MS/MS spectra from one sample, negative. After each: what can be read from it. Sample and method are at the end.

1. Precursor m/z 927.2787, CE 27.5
927.2764 (4) (C41H51O24- (precursor)),
797.2166 (5) (C35H41O21-),
593.1519 (100) (C27H29O15-),
285.0407 (82) (C15H9O6-),
284.0327 (42) (C15H8O6-•),
283.0251 (35),
255.0302 (47),
229.0511 (4) (C13H9O4-),
227.0353 (14) (C13H7O4-)
Result: Ion C41H51O24-, likely [M-H]- of C41H52O24; structure open. Class: Flavonoids. (p = 0.84).

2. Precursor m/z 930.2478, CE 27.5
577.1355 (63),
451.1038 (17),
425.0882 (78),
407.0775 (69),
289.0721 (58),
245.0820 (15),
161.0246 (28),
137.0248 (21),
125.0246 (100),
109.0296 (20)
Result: Small ions: 125.0246 C6H5O3-, 109.0296 C6H5O2-.

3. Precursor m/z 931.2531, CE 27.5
447.0937 (73) (C21H19O11-),
337.0563 (5) (C15H13O9-),
285.0407 (100) (C15H9O6-),
284.0330 (37) (C15H8O6-•),
255.0301 (35),
227.0352 (23) (C13H7O4-),
161.0247 (17) (C9H5O3-),
133.0298 (5) (C8H5O2-)
Result: [M-H]- of C43H48O23; a weak lead is COc1cc(C=CC(=O)OCC2OC(OC3C(Oc4cc(O)c5c(=O)c(OC6OC(CO)C(O)C(O)C6O)c(-c6ccc(O)cc6)oc5c4)OC(C)C(O)C3O)C(O)C(O)C2O)ccc1O or something close to it. Class: Flavonoids. (p = 0.52).
Possible structures for C43H48O23 [M-H]- (probability): COc1cc(C=CC(=O)OCC2OC(OC3C(O)C(C)OC(Oc4cc(O)c5c(=O)c(OC6OC(CO)C(O)C(O)C6O)c(-c6ccc(O)cc6)oc5c4)C3O)C(O)C(O)C2O)ccc1O (in silico) 9%; COc1cc(C=CC(=O)OCC2OC(OC3C(Oc4cc(O)c5c(=O)c(OC6OC(CO)C(O)C(O)C6O)c(-c6ccc(O)cc6)oc5c4)OC(C)C(O)C3O)C(O)C(O)C2O)ccc1O 7%; none of these 84%

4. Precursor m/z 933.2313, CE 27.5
933.2301 (45) (C42H45O24- (precursor)),
771.1808 (50) (C36H35O19-),
463.0887 (56) (C21H19O12-),
301.0355 (100) (C15H9O7-),
300.0277 (100) (C15H8O7-•),
271.0251 (81),
243.0298 (15) (C13H7O5-),
178.9988 (19),
161.0246 (34) (C9H5O3-),
151.0037 (31)
Result: [M-H]- of C42H46O24; a weak lead is CC1OC(Oc2cc(O)c3c(=O)c(OC4OC(CO)C(O)C(O)C4O)c(-c4ccc(O)c(O)c4)oc3c2)C(OC2OC(COC(=O)C=Cc3ccc(O)c(O)c3)C(O)C(O)C2O)C(O)C1O or something close to it. Class: Flavonoids. (p = 0.52).
Possible structures for C42H46O24 [M-H]- (probability): CC1OC(Oc2c(-c3ccc(O)c(O)c3)oc3cc(OC4OC(CO)C(O)C(O)C4O)cc(O)c3c2=O)C(O)C(O)C1OC1OC(COC(=O)C=Cc2ccc(O)c(O)c2)C(O)C(O)C1O (in silico) 6%; CC1OC(Oc2cc(O)c3c(=O)c(OC4OC(CO)C(O)C(O)C4O)c(-c4ccc(O)c(O)c4)oc3c2)C(OC2OC(COC(=O)C=Cc3ccc(O)c(O)c3)C(O)C(O)C2O)C(O)C1O 4%; CC1OC(Oc2cc(O)c3c(=O)c(OC4OC(CO)C(O)C(O)C4O)c(-c4ccc(O)c(O)c4)oc3c2)C(O)C(OC2OC(COC(=O)C=Cc3ccc(O)c(O)c3)C(O)C(O)C2O)C1O 4%; none of these 86%

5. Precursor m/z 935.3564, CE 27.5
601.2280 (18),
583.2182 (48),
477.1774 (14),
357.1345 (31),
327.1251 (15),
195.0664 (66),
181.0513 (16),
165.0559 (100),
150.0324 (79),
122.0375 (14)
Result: Unknown.

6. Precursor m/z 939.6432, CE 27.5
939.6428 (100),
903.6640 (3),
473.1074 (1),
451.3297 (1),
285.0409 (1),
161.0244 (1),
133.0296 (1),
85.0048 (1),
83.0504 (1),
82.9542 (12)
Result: Small ions: 83.0504 C5H7O-.

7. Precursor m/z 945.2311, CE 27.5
285.0408 (100) (C15H9O6-),
113.0247 (10) (C5H5O3-),
85.0295 (5) (C4H5O2-),
71.0140 (6) (C3H3O2-)
Result: Tentative composition C43H45O24-. (p = 0.78).

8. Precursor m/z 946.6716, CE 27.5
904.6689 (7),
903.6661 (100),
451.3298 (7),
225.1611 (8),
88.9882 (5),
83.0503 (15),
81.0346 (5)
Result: Neutral losses: HNCO to 903.6661. Small ions: 83.0503 C5H7O-, 81.0346 C5H5O-.

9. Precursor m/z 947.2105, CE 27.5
947.2101 (12) (C42H43O25- (precursor)),
771.1780 (29) (C36H35O19-),
469.1348 (7) (C21H25O12-),
301.0356 (100) (C15H9O7-),
178.9988 (14),
161.0246 (19) (C9H5O3-),
151.0038 (28),
135.0456 (5) (C8H7O2-),
133.0297 (7) (C8H5O2-),
107.0141 (8)
Result: Ion C42H43O25-, likely [M-H]- of C42H44O25; structure open. Class: Flavonoids. (p = 0.82).

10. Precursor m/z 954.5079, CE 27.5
912.5003 (5) (C46H74NO17- (loss of C2H2O)),
911.5013 (100) (C47H75O17- (loss of HNCO)),
585.3798 (6) (C35H53O7-),
471.3483 (21) (C30H47O4-),
113.0245 (7) (C5H5O3-),
101.0247 (10) (C4H5O3-),
89.0244 (11) (C3H5O3-),
85.0296 (9) (C4H5O2-),
73.0296 (6) (C3H5O2-),
71.0139 (16) (C3H3O2-)
Result: Tentative composition C48H76NO18-. (p = 0.59).

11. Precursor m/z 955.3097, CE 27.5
594.1540 (5),
593.1516 (100) (C27H29O15-),
285.0407 (51) (C15H9O6-),
284.0330 (39) (C15H8O6-•),
255.0300 (25),
229.0505 (6) (C13H9O4-),
227.0352 (12) (C13H7O4-)
Result: Tentative composition C43H55O24-. Class: Flavonoids. (p = 0.86).

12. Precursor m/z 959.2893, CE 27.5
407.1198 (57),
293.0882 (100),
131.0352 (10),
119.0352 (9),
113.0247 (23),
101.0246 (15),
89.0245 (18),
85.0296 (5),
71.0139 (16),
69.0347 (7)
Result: Small ions: 113.0247 C5H5O3-, 101.0246 C4H5O3-, 89.0245 C3H5O3-, 71.0139 C3H3O2-, 69.0347 C4H5O-. Often a marker: 113.0247 (hexuronic acid or hexose fragment), 89.0245 (lactate); isomers are possible.

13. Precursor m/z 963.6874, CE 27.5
904.6671 (6),
903.6660 (100) (C48H87N8O8- (loss of C2H4O2)),
451.3291 (10),
225.1611 (12) (C12H21N2O2-),
83.0503 (18) (C5H7O-),
81.0346 (8) (C5H5O-)
Result: [M+CH3COO]- of C48H88N8O8; best candidate, uncertain: O=C1CCCCC(=O)NCCCCCCNC(=O)CCCCC(=O)NCCCCCCNC(=O)CCCCC(=O)NCCCCCCNC(=O)CCCCC(=O)NCCCCCCN1. (p = 0.68).
Possible structures for C48H88N8O8 [M+CH3COO]- (probability): O=C1CCCCC(=O)NCCCCCCNC(=O)CCCCC(=O)NCCCCCCNC(=O)CCCCC(=O)NCCCCCCNC(=O)CCCCC(=O)NCCCCCCN1 68%; none of these 32%

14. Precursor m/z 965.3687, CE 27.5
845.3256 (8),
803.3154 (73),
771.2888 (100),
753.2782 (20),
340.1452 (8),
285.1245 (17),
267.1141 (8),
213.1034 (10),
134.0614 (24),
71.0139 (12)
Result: Neutral losses: C6H10O5 to 803.3154. Small ions: 71.0139 C3H3O2-.

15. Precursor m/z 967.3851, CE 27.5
805.3308 (100) (C41H49N4O13-),
787.3151 (11) (C35H51N2O18-),
773.3044 (82),
755.2859 (9),
682.2618 (9) (C34H40N3O12-),
279.1138 (14) (C17H15N2O2-),
134.0614 (22) (C8H8NO-),
122.0612 (11) (C7H8NO-),
89.0244 (8) (C3H5O3-),
71.0139 (14) (C3H3O2-)
Result: Ion C47H59N4O18-, likely [M-H]- of C47H60N4O18; structure open. Class: Tetrapyrroles and derivatives. (p = 0.86).

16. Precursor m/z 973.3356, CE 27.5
843.2724 (37) (C41H47O19-),
639.2087 (92) (C33H35O13-),
357.1347 (21) (C20H21O6-),
343.1188 (16) (C19H19O6-),
281.0669 (67) (C13H13O7-),
151.0402 (51) (C8H7O3-),
137.0246 (100) (C7H5O3-),
136.0167 (47) (C7H4O3-•),
101.0245 (11) (C4H5O3-),
93.0347 (52) (C6H5O-)
Result: Tentative composition C47H57O22-. (p = 0.73).

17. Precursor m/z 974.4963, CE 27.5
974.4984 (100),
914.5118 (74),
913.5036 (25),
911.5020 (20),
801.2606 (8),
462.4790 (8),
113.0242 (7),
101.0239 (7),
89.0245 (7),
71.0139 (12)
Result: Small ions: 113.0242 C5H5O3-, 101.0239 C4H5O3-, 89.0245 C3H5O3-, 71.0139 C3H3O2-.

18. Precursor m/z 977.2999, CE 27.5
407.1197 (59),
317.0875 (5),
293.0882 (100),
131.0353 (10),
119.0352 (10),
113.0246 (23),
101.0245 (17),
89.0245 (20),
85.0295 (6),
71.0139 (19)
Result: Small ions: 131.0353 C5H7O4-, 113.0246 C5H5O3-, 101.0245 C4H5O3-, 89.0245 C3H5O3-, 85.0295 C4H5O2-, 71.0139 C3H3O2-. Often a marker: 113.0246 (hexuronic acid or hexose fragment), 89.0245 (lactate); isomers are possible.

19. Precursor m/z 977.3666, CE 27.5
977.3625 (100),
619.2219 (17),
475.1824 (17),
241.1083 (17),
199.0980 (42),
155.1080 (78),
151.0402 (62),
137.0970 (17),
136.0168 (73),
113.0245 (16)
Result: Small ions: 155.1080 C9H15O2-, 113.0245 C5H5O3-. Often a marker: 113.0245 (hexuronic acid or hexose fragment); isomers are possible.

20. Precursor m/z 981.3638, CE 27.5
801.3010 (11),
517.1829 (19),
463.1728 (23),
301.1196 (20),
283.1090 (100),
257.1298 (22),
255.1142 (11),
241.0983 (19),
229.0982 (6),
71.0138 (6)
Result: Neutral losses: C6H12O6 to 801.3010. Small ions: 71.0138 C3H3O2-.

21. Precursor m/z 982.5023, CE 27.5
939.4982 (9) (C48H75O18- (loss of HNCO)),
469.3323 (100) (C30H45O4-),
469.1566 (17) (C18H29O14-),
247.0826 (5) (C10H15O7-),
161.0457 (8) (C6H9O5-),
101.0245 (10) (C4H5O3-),
73.0295 (5) (C3H5O2-)
Result: Tentative composition C49H76NO19-. (p = 0.60).

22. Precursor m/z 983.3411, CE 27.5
561.1983 (18) (C28H33O12-),
519.1884 (10) (C26H31O11-),
357.1347 (100) (C20H21O6-),
342.1107 (4),
151.0402 (75) (C8H7O3-),
136.0168 (42) (C7H4O3-•),
129.0196 (5) (C5H5O4-),
111.0090 (26) (C5H3O3-),
87.0088 (28) (C3H3O3-),
85.0296 (25) (C4H5O2-)
Result: Tentative composition C45H59O24-. (p = 0.59).

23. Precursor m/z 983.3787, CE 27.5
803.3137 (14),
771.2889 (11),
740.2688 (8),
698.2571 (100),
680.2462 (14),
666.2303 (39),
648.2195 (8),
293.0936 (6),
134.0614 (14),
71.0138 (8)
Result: Neutral losses: C6H12O6 to 803.3137. Small ions: 71.0138 C3H3O2-.

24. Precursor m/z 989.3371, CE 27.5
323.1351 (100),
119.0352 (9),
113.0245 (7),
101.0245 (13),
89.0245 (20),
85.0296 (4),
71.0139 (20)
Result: Small ions: 113.0245 C5H5O3-, 101.0245 C4H5O3-, 89.0245 C3H5O3-, 71.0139 C3H3O2-. Often a marker: 89.0245 (lactate); isomers are possible.

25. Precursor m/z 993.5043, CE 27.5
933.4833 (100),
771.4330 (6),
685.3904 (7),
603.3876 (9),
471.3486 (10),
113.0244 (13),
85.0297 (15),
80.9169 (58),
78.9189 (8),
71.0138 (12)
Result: Neutral losses: C2H4O2 to 933.4833. Small ions: 113.0244 C5H5O3-, 85.0297 C4H5O2-, 71.0138 C3H3O2-.

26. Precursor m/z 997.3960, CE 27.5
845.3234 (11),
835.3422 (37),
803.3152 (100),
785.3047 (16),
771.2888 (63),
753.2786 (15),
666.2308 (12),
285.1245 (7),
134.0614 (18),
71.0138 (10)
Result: Neutral losses: C6H10O5 to 835.3422. Small ions: 71.0138 C3H3O2-.

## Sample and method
Study organism: Clematis chinensis
MS platform: Q Exactive
Data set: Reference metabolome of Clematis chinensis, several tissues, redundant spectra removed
